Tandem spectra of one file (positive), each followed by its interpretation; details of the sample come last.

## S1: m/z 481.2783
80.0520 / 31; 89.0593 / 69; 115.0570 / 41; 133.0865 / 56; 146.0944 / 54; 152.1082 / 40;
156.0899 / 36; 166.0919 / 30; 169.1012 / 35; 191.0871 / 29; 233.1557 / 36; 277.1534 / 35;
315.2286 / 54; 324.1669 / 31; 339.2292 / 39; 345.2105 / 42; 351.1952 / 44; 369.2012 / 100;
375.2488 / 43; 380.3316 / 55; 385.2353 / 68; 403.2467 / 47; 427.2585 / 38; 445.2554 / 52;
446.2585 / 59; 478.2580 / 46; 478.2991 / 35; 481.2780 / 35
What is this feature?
Low-mass fragments fit 169.1012 C13H13+, 89.0593 C4H9O2+. Eluted at 2.7 min.

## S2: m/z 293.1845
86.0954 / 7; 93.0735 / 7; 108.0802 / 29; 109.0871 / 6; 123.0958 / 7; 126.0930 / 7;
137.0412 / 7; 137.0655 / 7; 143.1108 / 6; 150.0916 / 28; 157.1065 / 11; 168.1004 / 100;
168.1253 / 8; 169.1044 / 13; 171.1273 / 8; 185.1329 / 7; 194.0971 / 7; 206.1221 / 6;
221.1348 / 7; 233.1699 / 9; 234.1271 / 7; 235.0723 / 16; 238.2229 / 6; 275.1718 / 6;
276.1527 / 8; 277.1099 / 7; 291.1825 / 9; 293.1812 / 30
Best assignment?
Best ion formula, uncertain: C16H25N2O3+. A better scan would help confirm this. Eluted at 2.7 min.

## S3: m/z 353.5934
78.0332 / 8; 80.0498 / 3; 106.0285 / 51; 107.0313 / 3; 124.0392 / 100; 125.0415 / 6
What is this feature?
Low-mass fragments fit 124.0392 C6H6NO2+, 78.0332 C5H4N+. Eluted at 2.7 min.

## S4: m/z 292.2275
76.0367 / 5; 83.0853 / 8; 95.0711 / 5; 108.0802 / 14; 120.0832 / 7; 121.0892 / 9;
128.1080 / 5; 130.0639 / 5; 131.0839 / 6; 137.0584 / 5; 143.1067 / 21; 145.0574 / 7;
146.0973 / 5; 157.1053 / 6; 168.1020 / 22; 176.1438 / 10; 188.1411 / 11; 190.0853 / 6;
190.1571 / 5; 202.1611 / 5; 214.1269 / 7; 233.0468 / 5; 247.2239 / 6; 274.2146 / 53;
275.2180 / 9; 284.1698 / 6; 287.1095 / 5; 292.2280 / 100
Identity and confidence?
Best ion formula, uncertain: C18H30NO2+. Eluted at 2.7 min.

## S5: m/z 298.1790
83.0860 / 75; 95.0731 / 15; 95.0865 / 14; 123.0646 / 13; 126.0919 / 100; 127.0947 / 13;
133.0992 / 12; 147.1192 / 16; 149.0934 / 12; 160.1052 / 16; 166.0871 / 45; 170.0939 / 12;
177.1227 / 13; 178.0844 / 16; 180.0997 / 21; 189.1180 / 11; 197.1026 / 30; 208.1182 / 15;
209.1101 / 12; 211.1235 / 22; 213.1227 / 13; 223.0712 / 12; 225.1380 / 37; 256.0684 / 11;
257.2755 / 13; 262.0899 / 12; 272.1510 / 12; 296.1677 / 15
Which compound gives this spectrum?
Low-mass fragments fit 83.0860 C6H11+. Eluted at 2.7 min.

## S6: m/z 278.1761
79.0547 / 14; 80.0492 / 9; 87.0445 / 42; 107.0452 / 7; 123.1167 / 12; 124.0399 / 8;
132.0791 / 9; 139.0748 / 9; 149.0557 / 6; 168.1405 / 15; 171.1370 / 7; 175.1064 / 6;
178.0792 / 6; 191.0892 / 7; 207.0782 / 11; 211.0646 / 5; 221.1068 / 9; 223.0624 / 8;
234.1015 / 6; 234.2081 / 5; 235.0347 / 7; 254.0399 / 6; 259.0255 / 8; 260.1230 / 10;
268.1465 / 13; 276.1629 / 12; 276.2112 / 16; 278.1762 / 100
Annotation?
Low-mass fragments fit 123.1167 C9H15+, 87.0445 C4H7O2+, 80.0492 C5H6N+, 79.0547 C6H7+. Eluted at 2.8 min.

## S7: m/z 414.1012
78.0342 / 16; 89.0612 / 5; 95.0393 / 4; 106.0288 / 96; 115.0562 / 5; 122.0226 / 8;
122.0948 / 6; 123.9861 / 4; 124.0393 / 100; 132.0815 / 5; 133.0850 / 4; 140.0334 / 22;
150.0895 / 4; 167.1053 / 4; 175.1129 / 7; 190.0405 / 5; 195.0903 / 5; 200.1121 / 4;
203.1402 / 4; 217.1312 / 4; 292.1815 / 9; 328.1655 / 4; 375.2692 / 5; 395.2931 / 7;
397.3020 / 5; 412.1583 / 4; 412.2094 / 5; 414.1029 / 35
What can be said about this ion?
Low-mass fragments fit 140.0334 C6H6NO3+, 124.0393 C6H6NO2+, 78.0342 C5H4N+. Eluted at 2.8 min.

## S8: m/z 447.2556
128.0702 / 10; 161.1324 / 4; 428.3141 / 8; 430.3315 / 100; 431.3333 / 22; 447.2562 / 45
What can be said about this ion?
Best ion formula, uncertain: C20H40NaO9+. Another ion of the same compound would help confirm this. Some main peaks are unassigned, so the spectrum may be mixed. Eluted at 2.8 min.

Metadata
Organism or sample type: Homo sapiens
Acquired on: maXis
Study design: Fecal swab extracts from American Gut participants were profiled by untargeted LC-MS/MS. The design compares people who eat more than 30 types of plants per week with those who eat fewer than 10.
Extract: 90% ethanol-water
Material: feces (swab extract)
Dataset: AMG Veg 500 09222016
